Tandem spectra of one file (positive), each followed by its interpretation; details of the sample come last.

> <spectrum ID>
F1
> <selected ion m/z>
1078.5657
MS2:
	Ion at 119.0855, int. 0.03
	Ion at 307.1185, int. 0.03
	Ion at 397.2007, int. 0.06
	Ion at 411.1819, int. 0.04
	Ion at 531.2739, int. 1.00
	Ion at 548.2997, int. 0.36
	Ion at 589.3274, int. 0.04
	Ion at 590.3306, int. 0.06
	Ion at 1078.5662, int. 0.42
Tentative composition C66H80NO12+. Another ion of the same compound would help confirm this. Much of the strong signal is not assigned to this ion. RT 2.1 min.

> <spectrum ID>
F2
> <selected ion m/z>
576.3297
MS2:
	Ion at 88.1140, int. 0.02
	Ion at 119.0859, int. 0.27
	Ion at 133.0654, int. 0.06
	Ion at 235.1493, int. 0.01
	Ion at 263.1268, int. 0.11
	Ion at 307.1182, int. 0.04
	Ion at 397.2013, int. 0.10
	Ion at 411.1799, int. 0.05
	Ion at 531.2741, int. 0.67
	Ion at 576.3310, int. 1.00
Mass differences fit C2H7N to 531.2741. Fragments with one fitting formula: 119.0859 C9H11+. Tentative formulas, best first: C35H46NO6+, score 0.28; C28H51NO9P+, score 0.10. RT 2.1 min.

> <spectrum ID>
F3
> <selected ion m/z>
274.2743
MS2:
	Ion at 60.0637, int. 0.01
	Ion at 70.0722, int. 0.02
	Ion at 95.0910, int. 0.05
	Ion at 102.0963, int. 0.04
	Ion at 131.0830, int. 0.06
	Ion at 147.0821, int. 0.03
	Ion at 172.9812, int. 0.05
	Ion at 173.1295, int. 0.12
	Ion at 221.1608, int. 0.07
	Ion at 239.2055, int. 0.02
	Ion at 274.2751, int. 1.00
Tentative composition C16H36NO2+. This scan alone may not settle the call. RT 2.2 min.

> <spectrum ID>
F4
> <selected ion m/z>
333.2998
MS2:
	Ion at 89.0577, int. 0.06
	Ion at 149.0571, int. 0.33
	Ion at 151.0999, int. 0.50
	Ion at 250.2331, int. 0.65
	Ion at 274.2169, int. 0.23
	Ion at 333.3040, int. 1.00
Tentative composition C19H41O4+. Another ion of the same compound would help confirm this. RT 2.2 min.

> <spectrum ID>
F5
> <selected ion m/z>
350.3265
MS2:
	Ion at 89.0611, int. 0.24
	Ion at 107.0698, int. 0.03
	Ion at 133.0874, int. 0.08
	Ion at 151.0968, int. 1.00 C6H15O4+
	Ion at 333.2448, int. 0.02
	Ion at 333.2991, int. 0.41 C19H41O4+
	Ion at 350.3286, int. 0.36 precursor
Tentatively 2-[2-(2-tridecoxyethoxy)ethoxy]ethanol, CCCCCCCCCCCCCOCCOCCOCCO or a related isomer (C19H40O4, [M+NH4]+). Class: Organooxygen compounds. Confidence 0.51. RT 2.2 min.
Ranked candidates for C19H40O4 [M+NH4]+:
  2-[2-(2-tridecoxyethoxy)ethoxy]ethanol, CCCCCCCCCCCCCOCCOCCOCCO (0.51)
  other (0.49)

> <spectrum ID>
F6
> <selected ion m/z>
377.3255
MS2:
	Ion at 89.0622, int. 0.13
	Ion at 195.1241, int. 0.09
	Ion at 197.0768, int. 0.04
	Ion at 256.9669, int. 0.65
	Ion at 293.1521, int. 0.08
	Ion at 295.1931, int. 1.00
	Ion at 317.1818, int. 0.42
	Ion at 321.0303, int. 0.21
Tentative composition C21H45O5+. This scan alone may not settle the call. RT 2.2 min.

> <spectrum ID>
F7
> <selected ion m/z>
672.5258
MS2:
	Ion at 89.0614, int. 0.02
	Ion at 133.0872, int. 0.04
	Ion at 177.1105, int. 0.03
	Ion at 221.1379, int. 0.01 C10H21O5+
	Ion at 265.1669, int. 0.02
	Ion at 295.1977, int. 0.04
	Ion at 296.1963, int. 0.03 C17H28O4+•
	Ion at 327.1974, int. 0.01
	Ion at 353.2191, int. 0.01
	Ion at 415.2474, int. 0.02
	Ion at 459.2776, int. 0.17 C20H43O11+
	Ion at 489.3512, int. 0.02
	Ion at 551.4271, int. 0.01
	Ion at 552.4404, int. 0.04 C33H60O6+•
	Ion at 612.4720, int. 0.01
	Ion at 613.3569, int. 0.02
	Ion at 655.4970, int. 0.04 C34H71O11+
	Ion at 672.5219, int. 1.00 precursor
Tentative composition C34H74NO11+. Class: Organooxygen compounds. Confidence 0.86. RT 2.2 min.

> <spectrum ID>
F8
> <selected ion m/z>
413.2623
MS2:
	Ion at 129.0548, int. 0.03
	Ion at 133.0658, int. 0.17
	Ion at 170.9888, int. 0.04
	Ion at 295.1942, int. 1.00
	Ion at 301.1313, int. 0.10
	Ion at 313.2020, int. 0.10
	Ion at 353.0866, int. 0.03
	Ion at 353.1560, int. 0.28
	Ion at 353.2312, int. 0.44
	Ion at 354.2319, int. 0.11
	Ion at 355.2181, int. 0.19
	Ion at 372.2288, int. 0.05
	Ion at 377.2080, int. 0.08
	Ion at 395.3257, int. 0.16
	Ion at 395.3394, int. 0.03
Tentative formulas, best first: C21H37N2O6+, score 0.09. RT 2.2 min.

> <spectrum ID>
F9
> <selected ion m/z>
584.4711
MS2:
	Ion at 89.0611, int. 0.02
	Ion at 133.0865, int. 0.06 C6H13O3+
	Ion at 177.1109, int. 0.03
	Ion at 221.1365, int. 0.01
	Ion at 283.1726, int. 0.01
	Ion at 309.1905, int. 0.01
	Ion at 327.2029, int. 0.01 C14H31O8+
	Ion at 371.2283, int. 0.28 C16H35O9+
	Ion at 567.4470, int. 0.05 C30H63O9+
	Ion at 584.4708, int. 1.00 precursor
Tentatively CCCCCCCCCCCCCCOCCOCCOCCOCCOCCOCCOCCOCCO or a related isomer (C30H62O9, [M+NH4]+). Class: Organooxygen compounds. Confidence 0.51. RT 2.3 min.
Ranked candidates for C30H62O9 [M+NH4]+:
  CCCCCCCCCCCCCCOCCOCCOCCOCCOCCOCCOCCOCCO (0.39)
  CCCCCCCCCCCCC(C)OCCOCCOCCOCCOCCOCCOCCOCCO (in silico) (0.05)
  other (0.56)

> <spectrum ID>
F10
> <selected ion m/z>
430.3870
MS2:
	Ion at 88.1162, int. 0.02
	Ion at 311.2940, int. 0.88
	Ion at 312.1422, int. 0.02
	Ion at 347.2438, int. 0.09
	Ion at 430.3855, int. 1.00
Tentative formulas, best first: C25H52NO4+, score 0.62. RT 2.3 min.

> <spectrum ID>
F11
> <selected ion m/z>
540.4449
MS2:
	Ion at 89.0600, int. 0.05
	Ion at 133.0864, int. 0.11
	Ion at 177.1111, int. 0.05
	Ion at 221.1358, int. 0.02
	Ion at 239.1492, int. 0.01
	Ion at 283.1725, int. 0.02
	Ion at 327.2000, int. 0.39 C14H31O8+
	Ion at 523.4164, int. 0.09
	Ion at 540.4451, int. 1.00 precursor
C28H62NO8+; most likely C28H58O8 as [M+NH4]+. No structure assigned. Confidence 0.87. RT 2.4 min.
Ranked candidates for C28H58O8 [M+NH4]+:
  CCCCCCCCCCCCCCOCCOCCOCCOCCOCCOCCOCCO (0.26)
  CCCCCCCCCCCCC(C)OCCOCCOCCOCCOCCOCCOCCO (in silico) (0.06)
  other (0.68)

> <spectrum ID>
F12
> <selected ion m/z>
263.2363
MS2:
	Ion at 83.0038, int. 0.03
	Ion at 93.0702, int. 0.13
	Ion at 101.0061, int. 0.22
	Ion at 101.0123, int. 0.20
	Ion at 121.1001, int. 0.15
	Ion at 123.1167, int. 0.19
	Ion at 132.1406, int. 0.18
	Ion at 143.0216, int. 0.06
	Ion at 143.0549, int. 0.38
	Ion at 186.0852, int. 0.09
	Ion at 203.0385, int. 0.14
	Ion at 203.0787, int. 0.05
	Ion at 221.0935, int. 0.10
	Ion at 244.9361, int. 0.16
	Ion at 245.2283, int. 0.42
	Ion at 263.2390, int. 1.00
Fragments with one fitting formula: 123.1167 C9H15+, 93.0702 C7H9+. RT 2.4 min.

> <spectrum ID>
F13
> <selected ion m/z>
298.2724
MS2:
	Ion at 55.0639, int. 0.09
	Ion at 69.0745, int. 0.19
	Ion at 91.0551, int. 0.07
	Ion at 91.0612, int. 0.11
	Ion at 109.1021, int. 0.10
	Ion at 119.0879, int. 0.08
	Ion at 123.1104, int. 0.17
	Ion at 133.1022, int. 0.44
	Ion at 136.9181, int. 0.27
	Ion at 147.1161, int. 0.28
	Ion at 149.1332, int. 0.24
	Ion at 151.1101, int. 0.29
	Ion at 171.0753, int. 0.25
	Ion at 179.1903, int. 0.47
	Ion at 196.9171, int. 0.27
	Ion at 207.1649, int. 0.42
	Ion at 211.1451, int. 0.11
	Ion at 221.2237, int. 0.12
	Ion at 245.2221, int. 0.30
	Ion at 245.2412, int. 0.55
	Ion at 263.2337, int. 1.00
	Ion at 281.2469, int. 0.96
The ion is C18H36NO2+. RT 2.4 min.

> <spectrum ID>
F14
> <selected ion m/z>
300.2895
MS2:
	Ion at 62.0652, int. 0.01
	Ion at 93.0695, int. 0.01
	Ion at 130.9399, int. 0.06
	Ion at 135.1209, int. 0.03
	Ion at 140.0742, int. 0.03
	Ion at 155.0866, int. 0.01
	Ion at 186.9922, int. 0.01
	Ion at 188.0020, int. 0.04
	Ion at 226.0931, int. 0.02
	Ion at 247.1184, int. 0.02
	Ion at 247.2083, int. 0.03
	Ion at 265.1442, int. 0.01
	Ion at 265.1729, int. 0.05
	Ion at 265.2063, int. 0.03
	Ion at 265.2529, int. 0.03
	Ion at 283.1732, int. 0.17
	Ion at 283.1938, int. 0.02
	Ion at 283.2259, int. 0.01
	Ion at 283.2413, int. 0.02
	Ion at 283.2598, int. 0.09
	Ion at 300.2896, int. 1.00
Tentative composition C18H38NO2+. RT 2.4 min.

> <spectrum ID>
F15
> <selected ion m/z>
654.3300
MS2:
	Ion at 337.0231, int. 0.04
	Ion at 393.0862, int. 0.04
	Ion at 469.1158, int. 0.02
	Ion at 525.1790, int. 0.13 C25H35O8P2+
	Ion at 581.2414, int. 0.43 C29H43O8P2+
	Ion at 637.3038, int. 1.00 C33H51O8P2+
	Ion at 654.3309, int. 0.17 precursor
Tentatively CC(C)(C)c1ccc(OP2(=O)OCC3(CO2)COP(=O)(Oc2ccc(C(C)(C)C)cc2C(C)(C)C)OC3)c(C(C)(C)C)c1 (C33H50O8P2, [M+NH4]+). Confidence 0.63. RT 2.4 min.
Ranked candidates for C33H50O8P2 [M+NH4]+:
  CC(C)(C)c1ccc(OP2(=O)OCC3(CO2)COP(=O)(Oc2ccc(C(C)(C)C)cc2C(C)(C)C)OC3)c(C(C)(C)C)c1 (0.63)
  other (0.37)

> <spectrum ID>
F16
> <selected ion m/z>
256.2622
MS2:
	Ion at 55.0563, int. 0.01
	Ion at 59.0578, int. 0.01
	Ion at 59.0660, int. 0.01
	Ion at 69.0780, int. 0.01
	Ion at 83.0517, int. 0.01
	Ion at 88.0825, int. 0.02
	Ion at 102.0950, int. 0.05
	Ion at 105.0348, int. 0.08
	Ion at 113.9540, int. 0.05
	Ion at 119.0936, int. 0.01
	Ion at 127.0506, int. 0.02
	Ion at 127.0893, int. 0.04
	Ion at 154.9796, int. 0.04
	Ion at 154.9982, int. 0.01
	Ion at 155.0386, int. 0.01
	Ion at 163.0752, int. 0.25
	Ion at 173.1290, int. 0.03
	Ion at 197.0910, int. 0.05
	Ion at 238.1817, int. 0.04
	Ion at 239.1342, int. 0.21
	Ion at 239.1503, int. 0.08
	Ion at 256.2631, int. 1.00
Tentative composition C16H34NO+. The call may need more than this one scan. RT 2.4 min.

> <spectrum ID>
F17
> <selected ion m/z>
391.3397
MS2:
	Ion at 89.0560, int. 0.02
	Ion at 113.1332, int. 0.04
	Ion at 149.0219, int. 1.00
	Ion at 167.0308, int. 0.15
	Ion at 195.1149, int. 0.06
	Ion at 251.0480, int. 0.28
The ion is C22H47O5+. Another ion of the same compound would help confirm this. RT 2.5 min.

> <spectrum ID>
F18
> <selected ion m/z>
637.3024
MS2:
	Ion at 337.0246, int. 0.09
	Ion at 393.0871, int. 0.09 C15H23O8P2+
	Ion at 469.1176, int. 0.06 C21H27O8P2+
	Ion at 525.1799, int. 0.27 C25H35O8P2+
	Ion at 581.2417, int. 0.82 C29H43O8P2+
	Ion at 637.3035, int. 1.00 precursor
Tentative composition C33H51O8P2+. Another ion of the same compound would help confirm this. Confidence 0.76. RT 2.6 min.

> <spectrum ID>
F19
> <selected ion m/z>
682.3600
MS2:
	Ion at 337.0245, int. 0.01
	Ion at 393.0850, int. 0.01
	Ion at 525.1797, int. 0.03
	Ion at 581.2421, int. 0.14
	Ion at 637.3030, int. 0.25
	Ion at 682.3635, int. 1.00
Mass differences fit C2H7N to 637.3030. Tentative formulas, best first: C31H56NO15+, score 0.36. RT 2.6 min.

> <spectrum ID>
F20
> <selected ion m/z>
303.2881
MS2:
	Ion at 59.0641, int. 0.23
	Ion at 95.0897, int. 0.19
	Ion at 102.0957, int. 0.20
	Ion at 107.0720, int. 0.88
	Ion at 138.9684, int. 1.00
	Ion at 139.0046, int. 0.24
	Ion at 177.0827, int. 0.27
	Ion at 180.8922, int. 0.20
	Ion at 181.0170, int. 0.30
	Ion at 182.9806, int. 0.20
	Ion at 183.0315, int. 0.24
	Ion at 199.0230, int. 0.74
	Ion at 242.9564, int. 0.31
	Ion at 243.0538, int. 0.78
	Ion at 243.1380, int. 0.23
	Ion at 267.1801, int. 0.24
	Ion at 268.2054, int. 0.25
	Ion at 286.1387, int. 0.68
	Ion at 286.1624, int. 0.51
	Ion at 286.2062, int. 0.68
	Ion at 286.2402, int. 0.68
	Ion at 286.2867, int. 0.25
Tentative composition C18H39O3+. Another ion of the same compound would help confirm this. RT 2.7 min.

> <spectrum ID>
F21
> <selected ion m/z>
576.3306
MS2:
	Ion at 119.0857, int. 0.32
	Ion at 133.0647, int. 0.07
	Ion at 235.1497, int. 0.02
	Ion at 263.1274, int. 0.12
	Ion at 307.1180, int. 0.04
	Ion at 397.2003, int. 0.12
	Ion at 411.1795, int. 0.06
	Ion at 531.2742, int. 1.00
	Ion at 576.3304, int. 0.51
Mass differences fit C2H7N to 531.2742. Fragments with one fitting formula: 119.0857 C9H11+. Tentative formulas, best first: C35H46NO6+, score 0.26. RT 2.7 min.

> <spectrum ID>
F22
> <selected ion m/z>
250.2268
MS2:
	Ion at 84.0852, int. 0.04
	Ion at 88.1120, int. 0.04 C5H14N+
	Ion at 108.0740, int. 0.01
	Ion at 124.0874, int. 0.50 C6H10N3+
	Ion at 166.1330, int. 0.48 C9H16N3+
	Ion at 167.1496, int. 0.07
	Ion at 204.1433, int. 0.08
	Ion at 208.1819, int. 0.64 C12H22N3+
	Ion at 233.0917, int. 0.02
	Ion at 250.2269, int. 1.00 precursor
C15H28N3+; most likely C15H27N3 as [M+H]+. No structure assigned. Confidence 0.87. RT 2.8 min.

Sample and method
Method: positive ion mode
Run type: pooled QC
Dataset: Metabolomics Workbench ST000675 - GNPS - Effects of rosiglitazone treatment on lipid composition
